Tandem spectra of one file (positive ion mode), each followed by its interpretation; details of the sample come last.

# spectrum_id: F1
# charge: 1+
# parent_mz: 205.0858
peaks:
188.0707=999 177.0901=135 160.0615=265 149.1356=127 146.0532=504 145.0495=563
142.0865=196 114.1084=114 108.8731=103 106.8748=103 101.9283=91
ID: Ion formula probably C12H13O3+. A better scan would help confirm this. Eluted at 143 s.

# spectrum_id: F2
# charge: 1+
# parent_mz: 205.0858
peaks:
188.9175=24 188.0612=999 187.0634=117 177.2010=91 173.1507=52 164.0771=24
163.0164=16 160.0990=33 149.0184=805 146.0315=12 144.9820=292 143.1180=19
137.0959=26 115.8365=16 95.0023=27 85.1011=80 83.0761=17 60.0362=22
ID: Ion formula probably C12H13O3+. A better scan would help confirm this. Much of the strong signal is not assigned to this ion. Eluted at 144 s.

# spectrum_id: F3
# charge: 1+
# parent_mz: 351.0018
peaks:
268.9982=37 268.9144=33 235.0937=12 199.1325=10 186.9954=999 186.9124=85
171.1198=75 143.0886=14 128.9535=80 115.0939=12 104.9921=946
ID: Reads as salt cluster ion (C8H12O8Na5+). Eluted at 154 s.

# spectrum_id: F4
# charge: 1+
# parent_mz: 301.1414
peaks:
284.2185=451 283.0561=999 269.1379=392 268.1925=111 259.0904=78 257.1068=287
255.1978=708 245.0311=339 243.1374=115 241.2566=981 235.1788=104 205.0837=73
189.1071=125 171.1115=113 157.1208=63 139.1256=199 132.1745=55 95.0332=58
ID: Ion formula probably C16H22NaO4+. Another ion of the same compound would help confirm this. Much of the strong signal is not assigned to this ion. Eluted at 162 s.

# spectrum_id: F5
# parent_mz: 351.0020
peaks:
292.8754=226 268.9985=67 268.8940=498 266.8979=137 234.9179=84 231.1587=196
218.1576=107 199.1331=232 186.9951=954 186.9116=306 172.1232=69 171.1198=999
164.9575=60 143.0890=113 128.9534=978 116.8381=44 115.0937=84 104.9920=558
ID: Reads as salt cluster ion (C8H12O8Na5+). A better scan would help confirm this. Eluted at 163 s.

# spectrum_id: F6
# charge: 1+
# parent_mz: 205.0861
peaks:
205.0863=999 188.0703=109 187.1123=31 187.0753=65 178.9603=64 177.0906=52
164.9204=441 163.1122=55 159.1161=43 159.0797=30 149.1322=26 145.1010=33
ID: Ion formula probably C12H13O3+. A better scan would help confirm this. Eluted at 168 s.

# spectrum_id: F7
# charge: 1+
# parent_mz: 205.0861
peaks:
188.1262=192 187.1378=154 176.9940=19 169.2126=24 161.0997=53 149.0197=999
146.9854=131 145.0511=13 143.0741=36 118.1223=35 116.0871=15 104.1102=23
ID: Ion formula probably C12H13O3+. A better scan would help confirm this. Much of the strong signal is not assigned to this ion. Eluted at 169 s.

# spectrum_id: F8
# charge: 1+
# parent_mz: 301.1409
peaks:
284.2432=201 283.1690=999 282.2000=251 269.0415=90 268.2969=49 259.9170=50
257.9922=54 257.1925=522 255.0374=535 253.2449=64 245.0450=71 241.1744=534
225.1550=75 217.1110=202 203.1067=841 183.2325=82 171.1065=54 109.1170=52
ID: Ion formula C16H22NaO4+; adduct and structure open. Another ion of the same compound would help confirm this. Eluted at 172 s.

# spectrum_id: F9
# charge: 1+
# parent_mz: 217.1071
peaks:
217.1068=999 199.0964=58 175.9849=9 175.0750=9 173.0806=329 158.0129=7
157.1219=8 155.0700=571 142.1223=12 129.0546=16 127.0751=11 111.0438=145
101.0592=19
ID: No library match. Candidate ion formulas, none certain: C10H17O5+, score 0.89. Top candidate: [M+H]+ of C10H16O5. If C10H17O5+: peaks explained: 199.0964 C10H15O4+, 173.0806 C8H13O4+, 155.0700 C8H11O3+, 111.0438 C6H7O2+. Losses from the precursor: H2O to 199.0964. Eluted at 174 s.

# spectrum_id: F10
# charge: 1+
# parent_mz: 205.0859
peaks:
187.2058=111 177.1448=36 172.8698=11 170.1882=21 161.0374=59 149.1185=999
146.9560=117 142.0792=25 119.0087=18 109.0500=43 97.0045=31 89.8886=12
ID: Ion formula probably C12H13O3+. A better scan would help confirm this. Much of the strong signal is not assigned to this ion. Eluted at 180 s.

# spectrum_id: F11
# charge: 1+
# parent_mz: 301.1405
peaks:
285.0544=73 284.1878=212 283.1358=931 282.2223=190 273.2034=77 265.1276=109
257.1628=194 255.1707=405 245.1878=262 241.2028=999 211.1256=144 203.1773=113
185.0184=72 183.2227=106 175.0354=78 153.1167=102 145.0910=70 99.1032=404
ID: Ion formula C16H22NaO4+; adduct and structure open. Another ion of the same compound would help confirm this. Eluted at 187 s.

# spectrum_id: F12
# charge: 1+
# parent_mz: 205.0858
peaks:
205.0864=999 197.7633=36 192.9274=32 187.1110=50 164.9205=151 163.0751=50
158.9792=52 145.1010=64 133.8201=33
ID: Ion formula probably C12H13O3+. A better scan would help confirm this. Eluted at 189 s.

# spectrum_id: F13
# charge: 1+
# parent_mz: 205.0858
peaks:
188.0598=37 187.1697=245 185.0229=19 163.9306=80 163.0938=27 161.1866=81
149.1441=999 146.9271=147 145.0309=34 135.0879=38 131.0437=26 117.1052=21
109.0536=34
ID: Ion formula probably C12H13O3+. A better scan would help confirm this. Much of the strong signal is not assigned to this ion. Eluted at 190 s.

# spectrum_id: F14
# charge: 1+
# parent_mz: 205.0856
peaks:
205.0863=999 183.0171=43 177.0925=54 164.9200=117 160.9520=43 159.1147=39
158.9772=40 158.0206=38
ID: Ion formula probably C12H13O3+. A better scan would help confirm this. Eluted at 210 s.

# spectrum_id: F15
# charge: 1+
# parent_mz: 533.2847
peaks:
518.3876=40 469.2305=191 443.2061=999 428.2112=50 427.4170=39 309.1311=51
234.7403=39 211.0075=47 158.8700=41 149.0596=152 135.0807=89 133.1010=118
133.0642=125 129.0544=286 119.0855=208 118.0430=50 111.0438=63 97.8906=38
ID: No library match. Formula: undetermined. Fragments with one fitting formula: 135.0807 C9H11O+, 133.1010 C10H13+, 129.0544 C6H9O3+, 119.0855 C9H11+, 111.0438 C6H7O2+. Eluted at 214 s.

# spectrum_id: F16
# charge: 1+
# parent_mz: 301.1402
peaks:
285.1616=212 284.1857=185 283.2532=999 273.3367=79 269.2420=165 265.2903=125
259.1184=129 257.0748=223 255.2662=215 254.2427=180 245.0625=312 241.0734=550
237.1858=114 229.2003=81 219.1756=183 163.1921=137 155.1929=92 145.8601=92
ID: Ion formula C16H22NaO4+; adduct and structure open. Another ion of the same compound would help confirm this. Eluted at 217 s.

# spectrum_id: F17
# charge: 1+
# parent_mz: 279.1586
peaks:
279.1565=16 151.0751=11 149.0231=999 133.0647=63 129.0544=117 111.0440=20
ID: Likely formula C16H22O4 ([M+H]+, ion C16H23O4+). Eluted at 219 s.
Assigned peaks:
  m/z 129.0544 C6H9O3+
  m/z 133.0647 C9H9O+
  m/z 149.0231 C8H5O3+
  m/z 279.1565 C16H23O4+ precursor
Candidates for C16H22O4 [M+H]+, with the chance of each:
  0.27 Diisobutyl phthalate, CC(C)COC(=O)c1ccccc1C(=O)OCC(C)C
  0.05 Dibutyl phthalate, CCCCOC(=O)c1ccccc1C(=O)OCCCC
  0.04 Octyl hydrogen phthalate, CCCCCCCCOC(=O)c1ccccc1C(=O)O
  0.64 other

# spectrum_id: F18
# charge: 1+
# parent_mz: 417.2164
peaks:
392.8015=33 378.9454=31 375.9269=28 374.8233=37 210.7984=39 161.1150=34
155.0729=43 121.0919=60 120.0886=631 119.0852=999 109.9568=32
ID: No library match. Candidate ion formulas, none certain: C26H29N2O3+, score 0.51. Top candidate: [M+H]+ of C26H28N2O3. Fragments with one fitting formula: 119.0852 C9H11+. Eluted at 224 s.

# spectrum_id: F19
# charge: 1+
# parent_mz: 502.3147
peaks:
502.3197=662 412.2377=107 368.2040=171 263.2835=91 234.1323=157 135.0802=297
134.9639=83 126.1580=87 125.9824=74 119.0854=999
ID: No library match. Formula: undetermined. Fragments with one fitting formula: 135.0802 C9H11O+, 119.0854 C9H11+. Eluted at 225 s.

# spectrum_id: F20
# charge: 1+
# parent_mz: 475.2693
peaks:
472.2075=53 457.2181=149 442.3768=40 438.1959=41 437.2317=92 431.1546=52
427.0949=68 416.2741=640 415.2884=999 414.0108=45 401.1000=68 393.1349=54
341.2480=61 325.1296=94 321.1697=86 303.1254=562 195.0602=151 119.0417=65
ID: Ion formula probably C28H35N4O3+. A better scan would help confirm this. Eluted at 232 s.

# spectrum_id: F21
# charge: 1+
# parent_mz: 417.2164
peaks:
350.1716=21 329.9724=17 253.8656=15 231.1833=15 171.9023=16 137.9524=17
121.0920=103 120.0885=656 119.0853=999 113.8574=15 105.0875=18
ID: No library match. Candidate ion formulas, none certain: C26H29N2O3+, score 0.68. Top candidate: [M+H]+ of C26H28N2O3. Fragments with one fitting formula: 119.0853 C9H11+. Eluted at 235 s.

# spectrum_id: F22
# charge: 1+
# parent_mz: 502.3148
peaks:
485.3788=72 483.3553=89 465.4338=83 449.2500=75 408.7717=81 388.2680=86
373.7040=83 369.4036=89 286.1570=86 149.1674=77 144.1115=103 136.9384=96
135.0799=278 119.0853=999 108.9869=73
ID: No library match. Candidate ion formulas, none certain: C29H44NO6+, score 0.25. Fragments with one fitting formula: 119.0853 C9H11+. Eluted at 237 s.

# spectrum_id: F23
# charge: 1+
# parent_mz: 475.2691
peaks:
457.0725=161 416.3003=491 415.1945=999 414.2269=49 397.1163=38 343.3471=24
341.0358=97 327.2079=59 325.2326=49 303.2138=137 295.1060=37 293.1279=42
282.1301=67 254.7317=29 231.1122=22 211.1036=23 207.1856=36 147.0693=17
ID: Ion formula probably C28H35N4O3+. A better scan would help confirm this. Much of the strong signal is not assigned to this ion. Eluted at 242 s.

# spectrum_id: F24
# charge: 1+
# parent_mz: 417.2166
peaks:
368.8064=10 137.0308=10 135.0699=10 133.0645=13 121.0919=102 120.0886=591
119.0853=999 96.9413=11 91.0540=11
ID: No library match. Candidate ion formulas, none certain: C26H29N2O3+, score 0.64. Top candidate: [M+H]+ of C26H28N2O3. Fragments with one fitting formula: 119.0853 C9H11+. Eluted at 244 s.

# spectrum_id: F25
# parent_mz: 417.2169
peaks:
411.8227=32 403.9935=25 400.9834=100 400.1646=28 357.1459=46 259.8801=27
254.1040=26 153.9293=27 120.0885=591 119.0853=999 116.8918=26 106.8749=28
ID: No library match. Candidate ion formulas, none certain: C26H29N2O3+, score 0.23. Fragments with one fitting formula: 119.0853 C9H11+. Eluted at 255 s.

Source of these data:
Organism: Homo sapiens
Preparation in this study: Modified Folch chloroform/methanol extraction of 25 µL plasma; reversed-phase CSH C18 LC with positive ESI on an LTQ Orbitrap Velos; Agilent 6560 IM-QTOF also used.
Material: plasma
Extract: modified Folch chloroform/methanol
Method: LC-MS positive mode, Orbitrap Velos, CSH column
Project: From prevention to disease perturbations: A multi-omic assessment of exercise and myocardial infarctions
